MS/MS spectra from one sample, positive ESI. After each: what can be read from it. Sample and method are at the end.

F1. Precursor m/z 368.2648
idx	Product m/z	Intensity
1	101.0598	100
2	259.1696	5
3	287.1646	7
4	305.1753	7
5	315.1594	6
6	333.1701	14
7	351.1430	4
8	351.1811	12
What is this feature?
Ion C17H38NO7+, likely [M+NH4]+ of C17H34O7; structure open. RT = 431 s.
Fragment ions: 101.0598 C5H9O2+

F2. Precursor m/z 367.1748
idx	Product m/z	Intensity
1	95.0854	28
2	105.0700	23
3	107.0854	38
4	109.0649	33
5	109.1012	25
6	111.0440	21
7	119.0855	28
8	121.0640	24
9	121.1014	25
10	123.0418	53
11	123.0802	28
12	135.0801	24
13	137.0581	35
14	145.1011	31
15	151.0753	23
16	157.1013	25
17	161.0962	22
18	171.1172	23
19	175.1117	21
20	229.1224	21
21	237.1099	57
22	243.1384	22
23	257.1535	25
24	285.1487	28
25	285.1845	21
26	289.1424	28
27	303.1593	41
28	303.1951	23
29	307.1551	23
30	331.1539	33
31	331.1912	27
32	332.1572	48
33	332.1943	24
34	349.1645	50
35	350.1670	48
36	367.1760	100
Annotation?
Ion C19H27O7+, likely [M+H]+ of C19H26O7; structure open. This scan alone may not settle the call. RT = 436 s.
Fragment ions: 95.0854 C7H11+ | 105.0700 C8H9+ | 107.0854 C8H11+ | 109.0649 C7H9O+ | 109.1012 C8H13+ | 111.0440 C6H7O2+ | 119.0855 C9H11+ | 121.0640 C8H9O+ | 121.1014 C9H13+ | 135.0801 C9H11O+ | 145.1011 C11H13+ | 151.0753 C9H11O2+ | 157.1013 C12H13+ | 161.0962 C11H13O+ | 171.1172 C13H15+ | 175.1117 C12H15O+ | 229.1224 C15H17O2+ | 243.1384 C16H19O2+ | 257.1535 C17H21O2+ | 285.1487 C18H21O3+ | 303.1593 C18H23O4+ | 307.1551 C17H23O5+ | 331.1539 C19H23O5+ | 349.1645 C19H25O6+ | 367.1760 C19H27O7+ precursor

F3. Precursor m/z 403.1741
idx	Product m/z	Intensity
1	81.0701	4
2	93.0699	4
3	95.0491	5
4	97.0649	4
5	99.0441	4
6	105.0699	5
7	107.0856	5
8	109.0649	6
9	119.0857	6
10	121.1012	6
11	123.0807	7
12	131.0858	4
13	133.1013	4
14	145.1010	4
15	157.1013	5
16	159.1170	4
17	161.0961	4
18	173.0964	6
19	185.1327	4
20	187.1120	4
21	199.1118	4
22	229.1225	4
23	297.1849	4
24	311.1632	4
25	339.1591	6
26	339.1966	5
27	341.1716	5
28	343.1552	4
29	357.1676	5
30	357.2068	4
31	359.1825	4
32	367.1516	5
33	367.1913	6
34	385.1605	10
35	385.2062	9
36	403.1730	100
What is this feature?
Tentative composition C20H28NaO7+. This scan alone may not settle the call. RT = 443 s.
Fragment ions: 81.0701 C6H9+ | 93.0699 C7H9+ | 95.0491 C6H7O+ | 97.0649 C6H9O+ | 99.0441 C5H7O2+ | 105.0699 C8H9+ | 107.0856 C8H11+ | 109.0649 C7H9O+ | 119.0857 C9H11+ | 121.1012 C9H13+ | 131.0858 C10H11+ | 133.1013 C10H13+ | 145.1010 C11H13+ | 157.1013 C12H13+ | 159.1170 C12H15+ | 161.0961 C11H13O+ | 173.0964 C12H13O+ | 185.1327 C14H17+ | 187.1120 C13H15O+ | 199.1118 C14H15O+ | 229.1225 C15H17O2+ | 311.1632 C18H24NaO3+ | 341.1716 C19H26NaO4+ | 343.1552 C20H23O5+ | 357.1676 C19H26NaO5+ | 359.1825 C19H28NaO5+ | 403.1730 C20H28NaO7+ precursor

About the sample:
Source given for the study: environmental samples
Instrument: Q Exactive
Preparation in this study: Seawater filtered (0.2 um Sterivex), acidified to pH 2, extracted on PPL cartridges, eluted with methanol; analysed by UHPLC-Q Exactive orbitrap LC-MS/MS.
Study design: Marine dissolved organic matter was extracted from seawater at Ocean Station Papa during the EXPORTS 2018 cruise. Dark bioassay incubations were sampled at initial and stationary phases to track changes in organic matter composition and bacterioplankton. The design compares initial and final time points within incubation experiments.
Sample: extract: PPL solid-phase extraction, methanol eluate; material: seawater dissolved organic matter extract
Study: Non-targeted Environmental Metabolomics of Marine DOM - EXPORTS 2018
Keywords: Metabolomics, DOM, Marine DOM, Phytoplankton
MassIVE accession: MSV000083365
